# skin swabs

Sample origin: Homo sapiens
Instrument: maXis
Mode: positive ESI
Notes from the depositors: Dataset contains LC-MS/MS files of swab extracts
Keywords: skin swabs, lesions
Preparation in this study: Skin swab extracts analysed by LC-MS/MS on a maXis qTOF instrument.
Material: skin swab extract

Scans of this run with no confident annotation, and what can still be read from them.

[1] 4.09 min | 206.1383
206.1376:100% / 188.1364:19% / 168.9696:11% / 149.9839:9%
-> The ion is C9H20NO4+. This scan alone may not settle the call.

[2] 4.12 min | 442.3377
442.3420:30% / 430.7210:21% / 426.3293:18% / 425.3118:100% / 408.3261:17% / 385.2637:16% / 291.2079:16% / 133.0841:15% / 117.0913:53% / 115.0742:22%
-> Precursor loses NH3 to 425.3118.

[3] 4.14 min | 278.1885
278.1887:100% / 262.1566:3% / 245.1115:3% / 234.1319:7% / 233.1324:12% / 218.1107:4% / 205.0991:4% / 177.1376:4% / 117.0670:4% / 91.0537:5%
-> The ion is C20H24N+.

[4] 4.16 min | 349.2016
349.2030:59% (precursor) / 347.1857:21% / 332.1969:22% / 331.1889:57% (C20H27O4+ (loss of H2O)) / 315.1911:24% / 303.1955:33% (C19H27O3+ (loss of CH2O2)) / 295.2324:31% / 257.1891:100% (C18H25O+ (loss of C2H4O4)) / 195.1358:27% (C12H19O2+) / 171.1123:19%
-> Ion C20H29O5+, likely [M+H]+ of C20H28O5; structure open. (p = 0.79)

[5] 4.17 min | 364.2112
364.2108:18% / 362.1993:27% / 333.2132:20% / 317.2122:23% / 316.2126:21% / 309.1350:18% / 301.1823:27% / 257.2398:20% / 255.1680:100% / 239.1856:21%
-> Tentative composition C20H30NO5+. This scan alone may not settle the call.

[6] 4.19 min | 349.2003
349.2043:77% (precursor) / 331.1919:31% (C20H27O4+ (loss of H2O)) / 296.2221:36% / 295.2371:41% / 286.1893:26% / 269.1862:28% / 261.1092:30% (C15H17O4+ (loss of C5H12O)) / 257.1891:100% (C18H25O+ (loss of C2H4O4)) / 213.1468:49% (C12H21O3+) / 159.0429:26% (C10H7O2+)
-> Ion C20H29O5+, likely [M+H]+ of C20H28O5; structure open. (p = 0.71)

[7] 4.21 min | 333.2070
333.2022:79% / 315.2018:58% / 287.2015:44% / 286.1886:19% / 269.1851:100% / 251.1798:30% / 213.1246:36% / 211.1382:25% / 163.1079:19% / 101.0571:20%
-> Ion C20H29O4+, likely [M+H]+ of C20H28O4; structure open. Some main peaks are unassigned, so the spectrum may be mixed.

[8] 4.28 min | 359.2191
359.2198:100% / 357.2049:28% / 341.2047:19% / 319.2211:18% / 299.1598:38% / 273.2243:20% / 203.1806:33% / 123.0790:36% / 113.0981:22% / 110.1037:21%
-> Tentative composition C20H32NaO4+. This scan alone may not settle the call.

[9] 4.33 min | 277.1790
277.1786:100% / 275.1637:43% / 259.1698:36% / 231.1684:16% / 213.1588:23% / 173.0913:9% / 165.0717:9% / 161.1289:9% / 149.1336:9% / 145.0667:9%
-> The ion is C17H25O3+.

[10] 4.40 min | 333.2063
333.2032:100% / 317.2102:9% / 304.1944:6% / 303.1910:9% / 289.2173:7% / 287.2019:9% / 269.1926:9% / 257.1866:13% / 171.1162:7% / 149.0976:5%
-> The ion is C20H29O4+.

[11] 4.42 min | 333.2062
333.2045:100% (precursor) / 315.1925:6% (C20H27O3+ (loss of H2O)) / 303.1931:27% (C19H27O3+ (loss of CH2O)) / 295.2189:4% / 269.1877:6% (C19H25O+ (loss of CH2O2 + H2O)) / 258.1929:4% / 254.1637:4% / 251.1794:7% (C19H23+ (loss of CH6O4)) / 239.1822:4% / 233.1247:4%
-> Ion C20H29O4+, likely [M+H]+ of C20H28O4; structure open. (p = 0.79)

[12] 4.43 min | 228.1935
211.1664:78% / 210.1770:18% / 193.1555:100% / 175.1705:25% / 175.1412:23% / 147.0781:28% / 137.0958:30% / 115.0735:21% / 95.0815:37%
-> Precursor loses NH3 to 211.1664, H2O + NH3 to 193.1555.

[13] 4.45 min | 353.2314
353.2300:38% (precursor) / 336.2247:27% / 335.2229:85% (C20H31O4+ (loss of H2O)) / 317.2090:18% (C20H29O3+ (loss of 2 H2O)) / 290.2185:17% / 289.2151:100% (C19H29O2+ (loss of CH2O2 + H2O)) / 288.2049:15% / 271.2041:35% (C19H27O+ (loss of CH6O4)) / 244.2108:16% / 243.2100:55% (C18H27+)
-> Ion C20H33O5+, likely [M+H]+ of C20H32O5; structure open. (p = 0.73).
Possible structures for C20H32O5 [M+H]+ (probability): 10% CC1(C(=O)O)CCCC2(C)C3CCC4(O)CC3(CCC12)CC4(O)CO; 90% other

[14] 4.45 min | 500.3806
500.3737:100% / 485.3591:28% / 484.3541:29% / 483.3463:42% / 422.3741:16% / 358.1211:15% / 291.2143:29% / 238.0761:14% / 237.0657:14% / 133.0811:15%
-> Tentative composition C24H54NO9+. This ion alone may not settle the call.

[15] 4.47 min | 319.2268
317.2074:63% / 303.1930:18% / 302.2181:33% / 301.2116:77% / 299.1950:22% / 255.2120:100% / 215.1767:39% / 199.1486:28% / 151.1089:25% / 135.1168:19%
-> The ion is C20H31O3+.

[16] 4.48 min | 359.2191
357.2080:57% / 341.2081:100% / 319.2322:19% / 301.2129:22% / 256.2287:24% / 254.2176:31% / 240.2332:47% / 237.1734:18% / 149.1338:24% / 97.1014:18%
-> Precursor loses H2O to 341.2081. Fragments with one fitting formula: 149.1338 C11H17+, 97.1014 C7H13+.

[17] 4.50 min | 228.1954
228.1956:100% (precursor) / 213.1611:31% / 212.1790:56% / 209.1490:13% / 193.1620:30% / 187.1217:35% / 175.1429:31% / 119.0868:74% (C9H11+) / 90.0549:61% (C3H8NO2+)
-> Tentative composition C13H26NO2+. (p = 0.52)

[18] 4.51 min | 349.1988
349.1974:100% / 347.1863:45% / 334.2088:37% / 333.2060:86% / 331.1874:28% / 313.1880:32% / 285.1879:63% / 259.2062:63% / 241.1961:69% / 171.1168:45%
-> Ion C20H29O5+, likely [M+H]+ of C20H28O5; structure open.

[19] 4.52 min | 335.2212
335.2255:71% / 333.2068:21% / 317.2116:28% (C20H29O3+ (loss of H2O)) / 307.2252:52% (C19H31O3+ (loss of CO)) / 289.2152:100% (C19H29O2+ (loss of CH2O2)) / 272.2051:18% / 271.2033:63% (C19H27O+ (loss of CH2O2 + H2O)) / 261.2198:35% (C18H29O+ (loss of C2H2O3)) / 244.2110:22% / 243.2102:45% (C18H27+ (loss of C2H4O4))
-> Ion C20H31O4+, likely [M+H]+ of C20H30O4; structure open. (p = 0.80)

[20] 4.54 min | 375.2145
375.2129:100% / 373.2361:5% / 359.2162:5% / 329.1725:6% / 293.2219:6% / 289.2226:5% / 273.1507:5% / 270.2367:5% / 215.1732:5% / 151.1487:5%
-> The ion is C20H32NaO5+. This ion alone may not settle the call.

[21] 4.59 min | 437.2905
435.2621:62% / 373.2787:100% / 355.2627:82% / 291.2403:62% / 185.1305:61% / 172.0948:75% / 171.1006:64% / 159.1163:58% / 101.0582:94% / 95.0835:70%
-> Tentative composition C25H41O6+. This scan alone may not settle the call. Some main peaks are unassigned, so the spectrum may be mixed.

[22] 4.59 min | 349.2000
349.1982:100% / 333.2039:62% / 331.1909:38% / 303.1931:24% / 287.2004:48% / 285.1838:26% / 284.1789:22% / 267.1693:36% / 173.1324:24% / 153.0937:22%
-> The ion is C20H29O5+.

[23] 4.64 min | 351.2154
335.2182:27% / 334.2046:19% / 333.2074:100% (C20H29O4+ (loss of H2O)) / 307.2252:21% (C19H31O3+ (loss of CO2)) / 305.2099:19% (C19H29O3+ (loss of CH2O2)) / 287.1957:52% / 263.1605:22% / 261.2219:22% (C18H29O+ (loss of C2H2O4)) / 259.2035:23% (C18H27O+ (loss of C2H4O4)) / 173.1329:52% (C13H17+)
-> Ion C20H31O5+, likely [M+H]+ of C20H30O5; structure open. (p = 0.70)

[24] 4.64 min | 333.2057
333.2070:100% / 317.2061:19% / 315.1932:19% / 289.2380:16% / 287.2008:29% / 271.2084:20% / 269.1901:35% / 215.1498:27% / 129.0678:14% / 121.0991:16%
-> The ion is C20H29O4+.

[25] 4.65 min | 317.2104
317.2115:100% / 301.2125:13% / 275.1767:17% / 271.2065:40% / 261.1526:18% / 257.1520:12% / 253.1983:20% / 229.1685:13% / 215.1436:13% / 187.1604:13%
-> The ion is C20H29O3+.

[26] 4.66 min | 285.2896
285.2888:100% (precursor) / 241.2352:8% / 240.2304:71% (C15H30NO+ (loss of C2H7N))
-> Likely N-[3-(Dimethylamino)propyl]dodecanamide, CCCCCCCCCCCC(=O)NCCCN(C)C or a close isomer (C17H36N2O, [M+H]+). Class: Fatty Acyls. (p = 0.90).
Possible structures for C17H36N2O [M+H]+ (probability): 90% N-[3-(Dimethylamino)propyl]dodecanamide, CCCCCCCCCCCC(=O)NCCCN(C)C; 10% other

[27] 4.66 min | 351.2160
351.2138:29% (precursor) / 334.2146:19% / 333.2052:82% (C20H29O4+ (loss of H2O)) / 305.2101:29% (C19H29O3+ (loss of CH2O2)) / 289.2091:17% / 288.2035:26% / 287.1987:100% (C19H27O2+ (loss of CH2O2 + H2O)) / 241.1914:19% / 173.1307:15% (C13H17+) / 167.1062:25% (C10H15O2+)
-> Ion C20H31O5+, likely [M+H]+ of C20H30O5; structure open. (p = 0.77)

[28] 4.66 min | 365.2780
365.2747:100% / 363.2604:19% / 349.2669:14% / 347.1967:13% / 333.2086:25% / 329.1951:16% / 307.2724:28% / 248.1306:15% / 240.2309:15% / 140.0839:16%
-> Tentative composition C19H38N2NaO3+. This scan alone may not settle the call.

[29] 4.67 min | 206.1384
206.1367:100% (precursor) / 188.1293:20% (C9H18NO3+ (loss of H2O)) / 145.0940:8% / 138.1297:8% / 76.0755:11% (C3H10NO+)
-> [M+H]+ of C9H19NO4; best candidate, uncertain: Dexpanthenol, CC(C)(CO)C(O)C(=O)NCCCO. (p = 0.60).
Possible structures for C9H19NO4 [M+H]+ (probability): 60% Dexpanthenol, CC(C)(CO)C(O)C(=O)NCCCO; 40% other

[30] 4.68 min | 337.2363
335.2195:18% / 290.2179:17% / 289.2169:35% (C19H29O2+ (loss of CH4O2)) / 274.2244:29% / 273.2241:100% (C19H29O+ (loss of CH2O2 + H2O)) / 272.2115:20% / 271.2037:30% (C19H27O+ (loss of CH6O3)) / 255.2105:23% (C19H27+ (loss of CH6O4)) / 219.1004:20% / 203.1821:12%
-> Ion C20H33O4+, likely [M+H]+ of C20H32O4; structure open. (p = 0.78)

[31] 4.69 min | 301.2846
301.2840:63% (precursor) / 241.2335:16% / 240.2304:100% (C15H30NO+ (loss of C2H7NO))
-> Likely lauramidopropyl dimethylamine oxide, CCCCCCCCCCCC(=O)NCCC[N+](C)(C)[O-] or a close isomer (C17H36N2O2, [M+H]+). Class: Fatty Acyls. (p = 0.76).
Possible structures for C17H36N2O2 [M+H]+ (probability): 76% lauramidopropyl dimethylamine oxide, CCCCCCCCCCCC(=O)NCCC[N+](C)(C)[O-]; 24% other

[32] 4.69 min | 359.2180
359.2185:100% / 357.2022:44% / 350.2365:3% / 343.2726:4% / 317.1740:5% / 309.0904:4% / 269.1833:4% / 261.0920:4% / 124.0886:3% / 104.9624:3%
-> Tentative composition C20H32NaO4+. This scan alone may not settle the call.

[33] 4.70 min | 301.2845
301.2850:100% (precursor) / 241.2354:15% / 240.2317:96% (C15H30NO+ (loss of C2H7NO))
-> Likely lauramidopropyl dimethylamine oxide, CCCCCCCCCCCC(=O)NCCC[N+](C)(C)[O-] or a close isomer (C17H36N2O2, [M+H]+). Class: Fatty Acyls. (p = 0.76).
Possible structures for C17H36N2O2 [M+H]+ (probability): 76% lauramidopropyl dimethylamine oxide, CCCCCCCCCCCC(=O)NCCC[N+](C)(C)[O-]; 24% other

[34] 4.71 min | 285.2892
285.2878:92% (precursor) / 245.0779:4% / 241.2399:15% / 240.2308:100% (C15H30NO+ (loss of C2H7N)) / 240.1873:4% / 226.0166:6%
-> Ion C17H37N2O+, likely [M+H]+ of C17H36N2O; structure open. This scan alone may not settle the call. (p = 0.87).
Possible structures for C17H36N2O [M+H]+ (probability): 11% N-[3-(Dimethylamino)propyl]dodecanamide, CCCCCCCCCCCC(=O)NCCCN(C)C; 3% N-[2-(dimethylamino)ethyl]tridecanamide, CCCCCCCCCCCCC(=O)NCCN(C)C; 86% other
